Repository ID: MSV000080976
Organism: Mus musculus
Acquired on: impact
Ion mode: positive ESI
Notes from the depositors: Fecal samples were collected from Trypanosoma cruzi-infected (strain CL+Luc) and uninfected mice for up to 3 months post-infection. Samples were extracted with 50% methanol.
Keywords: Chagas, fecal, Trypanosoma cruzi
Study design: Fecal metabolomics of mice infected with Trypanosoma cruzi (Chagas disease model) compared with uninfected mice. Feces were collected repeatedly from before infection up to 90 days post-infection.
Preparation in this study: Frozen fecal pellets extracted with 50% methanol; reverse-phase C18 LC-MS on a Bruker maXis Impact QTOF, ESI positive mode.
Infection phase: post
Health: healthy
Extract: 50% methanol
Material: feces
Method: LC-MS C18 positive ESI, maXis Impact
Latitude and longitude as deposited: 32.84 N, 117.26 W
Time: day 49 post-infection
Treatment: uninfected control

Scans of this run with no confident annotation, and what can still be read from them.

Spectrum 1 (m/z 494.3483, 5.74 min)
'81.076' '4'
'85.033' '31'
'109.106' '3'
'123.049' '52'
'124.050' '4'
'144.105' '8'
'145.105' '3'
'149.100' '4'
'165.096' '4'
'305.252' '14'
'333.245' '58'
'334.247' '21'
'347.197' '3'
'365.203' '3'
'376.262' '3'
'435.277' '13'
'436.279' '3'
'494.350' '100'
Best ion formula, uncertain: C28H48NO6+. This scan alone may not settle the call.

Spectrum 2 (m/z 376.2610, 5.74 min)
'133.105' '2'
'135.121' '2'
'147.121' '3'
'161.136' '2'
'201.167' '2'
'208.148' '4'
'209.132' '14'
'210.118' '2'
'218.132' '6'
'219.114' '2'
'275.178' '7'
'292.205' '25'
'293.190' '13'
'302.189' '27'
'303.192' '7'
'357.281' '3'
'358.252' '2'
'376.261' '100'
Tentatively CC(C)(C)C(=O)Nc1cc(NC(=O)C(C)(C)C)cc(NC(=O)C(C)(C)C)c1 (C21H33N3O3, [M+H]+). Class: Benzene and substituted derivatives. (p = 0.68).
Peak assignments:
- 376.261 = C21H34N3O3+ (precursor)
- 358.252 = C21H32N3O2+ loss of H2O
- 302.189 = C17H24N3O2+ loss of C4H10O
- 292.205 = C16H26N3O2+ loss of C5H8O
- 275.178 = C16H23N2O2+
- 219.114 = C12H15N2O2+
- 218.132 = C12H16N3O+
- 209.132 = C11H17N2O2+
- 208.148 = C11H18N3O+
- 201.167 = C15H21+
- 161.136 = C12H17+
Structure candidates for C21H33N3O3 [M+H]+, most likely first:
- CC(C)(C)C(=O)Nc1cc(NC(=O)C(C)(C)C)cc(NC(=O)C(C)(C)C)c1 (0.68)
- not listed (0.32)

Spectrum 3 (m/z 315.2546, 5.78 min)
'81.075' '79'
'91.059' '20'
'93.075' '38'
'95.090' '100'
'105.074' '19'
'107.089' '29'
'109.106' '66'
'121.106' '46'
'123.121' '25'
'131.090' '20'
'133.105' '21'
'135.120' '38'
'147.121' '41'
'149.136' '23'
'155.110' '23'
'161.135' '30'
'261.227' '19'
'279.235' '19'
Likely formula C18H34O4 ([M+H]+, ion C18H35O4+). Much of the strong signal is not assigned to this ion.

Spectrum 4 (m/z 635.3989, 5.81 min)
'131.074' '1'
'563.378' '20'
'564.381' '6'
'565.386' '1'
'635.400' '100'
Likely formula C30H60O12 ([M+Na]+, ion C30H60NaO12+). This ion alone may not settle the call. (p = 0.90).
Peak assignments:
- 635.400 = C30H60NaO12+ (precursor)
- 563.378 = C27H56NaO10+ loss of C3H4O2

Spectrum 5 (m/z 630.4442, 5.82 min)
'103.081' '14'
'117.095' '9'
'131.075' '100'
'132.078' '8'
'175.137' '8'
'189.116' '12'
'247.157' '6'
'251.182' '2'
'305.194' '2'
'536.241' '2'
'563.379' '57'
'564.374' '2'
Best ion formula, uncertain: C30H64NO12+. (p = 0.57).
Peak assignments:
- 563.379 = C29H55O10+ loss of CH9NO2
- 247.157 = C12H23O5+
- 189.116 = C9H17O4+

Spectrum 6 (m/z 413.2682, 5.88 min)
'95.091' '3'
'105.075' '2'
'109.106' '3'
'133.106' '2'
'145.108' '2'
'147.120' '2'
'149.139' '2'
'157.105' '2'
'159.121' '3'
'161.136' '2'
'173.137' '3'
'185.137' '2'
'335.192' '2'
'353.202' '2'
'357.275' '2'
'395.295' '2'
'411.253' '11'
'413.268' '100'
Best ion formula, uncertain: C24H38NaO4+.

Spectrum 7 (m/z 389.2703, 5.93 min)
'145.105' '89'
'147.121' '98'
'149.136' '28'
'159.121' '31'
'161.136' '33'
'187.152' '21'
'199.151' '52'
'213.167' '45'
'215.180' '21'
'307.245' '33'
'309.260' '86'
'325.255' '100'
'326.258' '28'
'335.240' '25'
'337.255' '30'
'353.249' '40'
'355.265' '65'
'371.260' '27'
Tentatively 3,12-Diketocholanic acid, CC(CCC(=O)O)C1CCC2C3CCC4CC(=O)CCC4(C)C3CC(=O)C12C (C24H36O4, [M+H]+).

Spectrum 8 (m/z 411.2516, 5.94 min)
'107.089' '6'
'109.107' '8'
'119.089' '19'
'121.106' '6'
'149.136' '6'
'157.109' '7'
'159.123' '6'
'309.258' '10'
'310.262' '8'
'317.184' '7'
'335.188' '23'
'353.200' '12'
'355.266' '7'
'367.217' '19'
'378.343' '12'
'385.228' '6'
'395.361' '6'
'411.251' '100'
Best ion formula, uncertain: C24H36NaO4+. This scan alone may not settle the call.

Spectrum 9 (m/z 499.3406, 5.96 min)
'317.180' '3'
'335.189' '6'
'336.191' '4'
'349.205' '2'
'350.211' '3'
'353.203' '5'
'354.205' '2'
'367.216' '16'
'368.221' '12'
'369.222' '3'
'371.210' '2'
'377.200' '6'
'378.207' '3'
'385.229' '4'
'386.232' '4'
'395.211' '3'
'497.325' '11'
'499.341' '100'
Best ion formula, uncertain: C29H48NaO5+. This scan alone may not settle the call.

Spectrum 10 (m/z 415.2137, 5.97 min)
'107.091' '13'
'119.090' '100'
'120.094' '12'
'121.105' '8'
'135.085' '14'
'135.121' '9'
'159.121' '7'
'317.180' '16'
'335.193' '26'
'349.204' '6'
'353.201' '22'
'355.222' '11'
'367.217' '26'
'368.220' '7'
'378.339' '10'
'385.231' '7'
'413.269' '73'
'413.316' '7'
Best ion formula, uncertain: C24H31O6+. Much of the strong signal is not assigned to this ion.

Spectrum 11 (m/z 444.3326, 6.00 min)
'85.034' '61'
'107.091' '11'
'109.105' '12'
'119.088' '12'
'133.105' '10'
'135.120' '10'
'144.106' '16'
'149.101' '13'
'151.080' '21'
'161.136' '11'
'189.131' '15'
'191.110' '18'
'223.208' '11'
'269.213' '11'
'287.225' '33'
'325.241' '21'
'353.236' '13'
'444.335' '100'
Best ion formula, uncertain: C24H46NO6+.

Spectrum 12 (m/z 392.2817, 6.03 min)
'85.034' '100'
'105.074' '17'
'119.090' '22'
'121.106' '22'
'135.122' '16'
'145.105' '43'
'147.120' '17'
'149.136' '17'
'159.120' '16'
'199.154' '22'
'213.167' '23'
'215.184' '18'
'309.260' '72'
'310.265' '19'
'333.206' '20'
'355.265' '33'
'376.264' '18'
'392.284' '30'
Best ion formula, uncertain: C23H38NO4+. Much of the strong signal is not assigned to this ion.

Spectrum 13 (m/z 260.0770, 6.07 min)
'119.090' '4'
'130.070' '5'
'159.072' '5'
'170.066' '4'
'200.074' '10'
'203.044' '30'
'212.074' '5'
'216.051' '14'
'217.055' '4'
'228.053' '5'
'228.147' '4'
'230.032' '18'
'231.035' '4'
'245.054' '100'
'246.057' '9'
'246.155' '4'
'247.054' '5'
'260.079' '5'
Likely formula C14H13NO2S ([M+H]+, ion C14H14NO2S+). (p = 0.87).
Peak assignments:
- 260.079 = C14H14NO2S+ (precursor)
- 216.051 = C12H10NOS+ loss of C2H4O
- 212.074 = C13H10NO2+ loss of CH4S
- 200.074 = C12H10NO2+ loss of C2H4S

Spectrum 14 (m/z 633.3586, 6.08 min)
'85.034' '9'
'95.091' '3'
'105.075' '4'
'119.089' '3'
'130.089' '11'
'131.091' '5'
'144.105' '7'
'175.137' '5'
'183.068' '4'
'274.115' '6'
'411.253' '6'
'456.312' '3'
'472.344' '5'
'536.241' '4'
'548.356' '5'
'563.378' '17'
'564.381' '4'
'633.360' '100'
Formula: undetermined. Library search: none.

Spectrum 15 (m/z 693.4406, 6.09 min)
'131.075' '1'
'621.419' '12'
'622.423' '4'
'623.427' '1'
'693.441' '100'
Likely formula C33H66O13 ([M+Na]+, ion C33H66NaO13+). This ion alone may not settle the call. (p = 0.89).
Peak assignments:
- 693.441 = C33H66NaO13+ (precursor)
- 621.419 = C30H62NaO11+ loss of C3H4O2

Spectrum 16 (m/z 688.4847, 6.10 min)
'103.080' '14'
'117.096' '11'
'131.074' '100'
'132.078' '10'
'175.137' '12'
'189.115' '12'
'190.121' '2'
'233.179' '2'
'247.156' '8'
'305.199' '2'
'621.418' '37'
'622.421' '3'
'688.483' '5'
Best ion formula, uncertain: C33H70NO13+. This scan alone may not settle the call. (p = 0.88).
Peak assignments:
- 247.156 = C12H23O5+
- 189.115 = C9H17O4+

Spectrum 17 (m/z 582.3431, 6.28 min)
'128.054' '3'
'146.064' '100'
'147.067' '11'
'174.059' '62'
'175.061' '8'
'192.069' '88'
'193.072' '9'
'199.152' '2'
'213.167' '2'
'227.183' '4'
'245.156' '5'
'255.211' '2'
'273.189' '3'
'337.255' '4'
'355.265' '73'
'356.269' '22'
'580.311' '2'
Ion formula C34H48NO7+; adduct and structure open. This scan alone may not settle the call.

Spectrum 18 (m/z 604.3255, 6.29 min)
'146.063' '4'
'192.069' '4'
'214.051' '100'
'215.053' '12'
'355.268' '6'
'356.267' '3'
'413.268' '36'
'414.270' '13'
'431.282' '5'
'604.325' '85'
Best ion formula, uncertain: C34H47NNaO7+. (p = 0.64).
Peak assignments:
- 604.325 = C34H47NNaO7+ (precursor)
- 355.268 = C24H35O2+
- 192.069 = C10H10NO3+
Structure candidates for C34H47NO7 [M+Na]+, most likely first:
- CC(CCC(=O)O)C1CCC2C3C(O)CC4CC(OC(=O)CC5C(=O)Nc6ccccc65)CCC4(C)C3CC(O)C12C (in silico) (0.23)
- not listed (0.77)

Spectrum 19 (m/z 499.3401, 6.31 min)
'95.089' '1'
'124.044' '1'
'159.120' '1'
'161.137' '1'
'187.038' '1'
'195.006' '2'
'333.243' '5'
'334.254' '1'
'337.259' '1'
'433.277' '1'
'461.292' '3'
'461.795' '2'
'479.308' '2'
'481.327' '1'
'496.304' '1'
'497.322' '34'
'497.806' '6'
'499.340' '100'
Ranked ion formulas (unconfirmed): C26H47N2O7+ (56% of fragment height). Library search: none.

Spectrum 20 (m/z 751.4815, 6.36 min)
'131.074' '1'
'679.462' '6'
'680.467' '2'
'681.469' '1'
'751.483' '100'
Best ion formula, uncertain: C36H72NaO14+. This ion alone may not settle the call. (p = 0.81)

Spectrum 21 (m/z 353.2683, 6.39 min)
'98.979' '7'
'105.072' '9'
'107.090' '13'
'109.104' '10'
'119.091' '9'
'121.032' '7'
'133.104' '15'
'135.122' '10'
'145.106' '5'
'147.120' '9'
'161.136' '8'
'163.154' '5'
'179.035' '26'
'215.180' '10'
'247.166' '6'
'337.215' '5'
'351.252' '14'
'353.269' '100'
Best ion formula, uncertain: C21H37O4+. This scan alone may not settle the call.

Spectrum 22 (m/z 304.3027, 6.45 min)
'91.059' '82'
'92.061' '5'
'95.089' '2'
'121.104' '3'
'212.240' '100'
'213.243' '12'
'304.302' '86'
Ion formula C21H38N+; adduct and structure open. Class: Benzene and substituted derivatives. This scan alone may not settle the call. (p = 0.93).
Peak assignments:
- 304.302 = C21H38N+ (precursor)
- 212.240 = C14H30N+ loss of C7H8

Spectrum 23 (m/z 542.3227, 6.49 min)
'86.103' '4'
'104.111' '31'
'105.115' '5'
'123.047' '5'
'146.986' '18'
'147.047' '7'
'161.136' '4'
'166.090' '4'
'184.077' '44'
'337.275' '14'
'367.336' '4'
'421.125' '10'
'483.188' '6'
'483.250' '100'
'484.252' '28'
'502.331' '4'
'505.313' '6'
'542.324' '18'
Likely formula C26H50NO7P ([M+Na]+, ion C26H50NNaO7P+). Class: Glycerophospholipids. (p = 0.95).
Peak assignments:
- 542.324 = C26H50NNaO7P+ (precursor)
- 483.250 = C23H41NaO7P+ loss of C3H9N
- 184.077 = C12H10NO+
- 147.047 = C9H7O2+
- 146.986 = C4H4O4P+
- 123.047 = C7H7O2+

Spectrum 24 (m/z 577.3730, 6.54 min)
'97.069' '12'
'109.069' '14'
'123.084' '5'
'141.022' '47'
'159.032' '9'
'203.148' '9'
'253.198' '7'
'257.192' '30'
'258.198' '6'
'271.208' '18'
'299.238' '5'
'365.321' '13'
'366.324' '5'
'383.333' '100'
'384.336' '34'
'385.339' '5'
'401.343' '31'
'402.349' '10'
Likely formula C33H52O8 ([M+H]+, ion C33H53O8+). Class: Steroids and steroid derivatives. (p = 0.87).
Peak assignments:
- 401.343 = C27H45O2+
- 383.333 = C27H43O+
- 365.321 = C27H41+
- 299.238 = C21H31O+
- 271.208 = C19H27O+
- 257.192 = C18H25O+
- 253.198 = C19H25+
- 159.032 = C6H7O5+

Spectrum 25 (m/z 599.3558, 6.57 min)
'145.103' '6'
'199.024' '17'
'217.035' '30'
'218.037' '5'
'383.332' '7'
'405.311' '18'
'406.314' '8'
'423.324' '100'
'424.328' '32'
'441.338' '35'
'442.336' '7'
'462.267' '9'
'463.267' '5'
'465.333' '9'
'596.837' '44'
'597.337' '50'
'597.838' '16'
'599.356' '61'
Likely formula C33H52O8 ([M+Na]+, ion C33H52NaO8+). Class: Steroids and steroid derivatives. This ion alone may not settle the call. (p = 0.81).
Peak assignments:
- 599.356 = C33H52NaO8+ (precursor)
- 463.267 = C24H40NaO7+
- 423.324 = C27H44NaO2+
- 145.103 = C11H13+
